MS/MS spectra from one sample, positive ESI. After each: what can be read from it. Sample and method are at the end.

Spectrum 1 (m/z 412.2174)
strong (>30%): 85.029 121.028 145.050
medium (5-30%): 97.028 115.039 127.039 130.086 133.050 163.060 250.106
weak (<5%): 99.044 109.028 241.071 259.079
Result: Tentatively 3-Hexenylvicianoside, CCC=CCCOC1OC(COC2OCC(O)C(O)C2O)C(O)C(O)C1O or a related isomer (C17H30O10, [M+NH4]+). (p = 0.61). RT = 116 s.
Annotated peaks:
  85.029 C4H5O2+
  97.028 C5H5O2+
  115.039 C5H7O3+
  121.028 C7H5O2+
  127.039 C6H7O3+
  133.050 C5H9O4+
  145.050 C6H9O4+
  163.060 C6H11O5+

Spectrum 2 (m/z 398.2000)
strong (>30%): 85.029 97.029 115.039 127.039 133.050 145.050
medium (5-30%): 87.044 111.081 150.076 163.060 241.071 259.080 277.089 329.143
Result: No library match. Ranked ion formulas (unconfirmed): C20H32NO5S+ (88% of fragment height). If C20H32NO5S+: peaks explained: 329.143 C16H25O5S+, 163.060 C6H11O5+, 150.076 C5H12NO4+, 145.050 C6H9O4+, 133.050 C5H9O4+, 127.039 C6H7O3+, 115.039 C5H7O3+, 111.081 C7H11O+, 97.029 C5H5O2+, 87.044 C4H7O2+, 85.029 C4H5O2+. RT = 103 s

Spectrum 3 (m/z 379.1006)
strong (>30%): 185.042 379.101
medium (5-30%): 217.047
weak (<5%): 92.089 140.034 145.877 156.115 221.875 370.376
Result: Ion formula probably C16H20NaO9+. (p = 0.80). RT = 115 s.
Chance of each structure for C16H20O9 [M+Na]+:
  COc1cc(C=CC(=O)O)ccc1OC1OC(CO)C(O)C(O)C1O: 0.07
  Gentiopicroside, C=CC1C2=CCOC(=O)C2=COC1OC1OC(CO)C(O)C(O)C1O: 0.06
  something else: 0.87
Annotated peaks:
  185.042 C6H10NaO5+
  217.047 C10H10NaO4+
  379.101 precursor

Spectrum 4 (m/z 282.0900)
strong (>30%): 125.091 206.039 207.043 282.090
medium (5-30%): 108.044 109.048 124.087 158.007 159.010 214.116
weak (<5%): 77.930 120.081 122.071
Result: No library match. No formula scored well. Fragments with one fitting formula: 124.087 C6H10N3+, 120.081 C8H10N+, 108.044 C6H6NO+. RT = 120 s

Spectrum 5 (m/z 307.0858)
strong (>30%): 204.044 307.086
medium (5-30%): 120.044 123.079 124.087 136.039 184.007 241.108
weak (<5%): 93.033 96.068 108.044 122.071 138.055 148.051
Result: Likely Cc1cc(C)nc(NS(=O)(=O)c2ccc(NC=O)cc2)n1 (C13H14N4O3S, [M+H]+). Class: Benzene and substituted derivatives. (p = 0.73). RT = 118 s.
Chance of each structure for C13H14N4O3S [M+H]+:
  Cc1cc(C)nc(NS(=O)(=O)c2ccc(NC=O)cc2)n1: 0.73
  something else: 0.27
Annotated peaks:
  93.033 C6H5O+
  108.044 C6H6NO+
  120.044 C7H6NO+ (*c1ccc(NC=O)cc1)
  122.071 C6H8N3+ (*Nc1nc(C)cc(C)n1)
  123.079 C6H9N3+•
  124.087 C6H10N3+ (*Nc1nc(C)cc(C)n1)
  136.039 C7H6NO2+
  148.051 C7H6N3O+
  184.007 C7H6NO3S+ (*S(=O)(=O)c1ccc(NC=O)cc1)
  204.044 C6H10N3O3S+
  241.108 C13H13N4O+ (loss of H2O2S)
  307.086 precursor

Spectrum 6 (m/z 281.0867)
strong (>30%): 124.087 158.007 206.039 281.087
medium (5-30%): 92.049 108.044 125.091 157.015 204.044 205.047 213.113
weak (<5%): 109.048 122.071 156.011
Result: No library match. No formula scored well. Fragments with one fitting formula: 124.087 C6H10N3+, 108.044 C6H6NO+, 92.049 C6H6N+. RT = 119 s

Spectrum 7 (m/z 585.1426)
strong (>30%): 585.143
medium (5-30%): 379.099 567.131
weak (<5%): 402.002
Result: Likely formula C23H30O16 ([M+Na]+, ion C23H30NaO16+). A better scan would help confirm this. (p = 0.79). RT = 131 s.
Annotated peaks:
  379.099 C16H20NaO9+
  567.131 C23H28NaO15+ (loss of H2O)
  585.143 precursor

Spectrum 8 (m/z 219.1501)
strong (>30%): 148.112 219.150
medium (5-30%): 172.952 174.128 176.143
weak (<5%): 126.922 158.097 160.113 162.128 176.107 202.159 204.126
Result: Ion formula probably C13H19N2O+. A better scan would help confirm this. (p = 0.69). RT = 108 s.
Annotated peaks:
  148.112 C10H14N+ (loss of C3H5NO)
  158.097 C11H12N+ (loss of C2H7NO)
  160.113 C11H14N+ (loss of C2H5NO)
  162.128 C11H16N+ (loss of C2H3NO)
  174.128 C12H16N+ (loss of CH3NO)
  176.107 C11H14NO+ (loss of C2H5N)
  176.143 C12H18N+ (loss of HNCO)
  219.150 precursor

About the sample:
Organism: Cucumis melo
MS platform: q-exactive
Study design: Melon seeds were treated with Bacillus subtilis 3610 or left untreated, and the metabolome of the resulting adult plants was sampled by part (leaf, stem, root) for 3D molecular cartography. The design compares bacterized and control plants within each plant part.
Run details: treatment: seed bacterization with Bacillus subtilis 3610; material: leaf; time: 45 days plant
Project: Bacterized plants 2 - control and 3610
Repository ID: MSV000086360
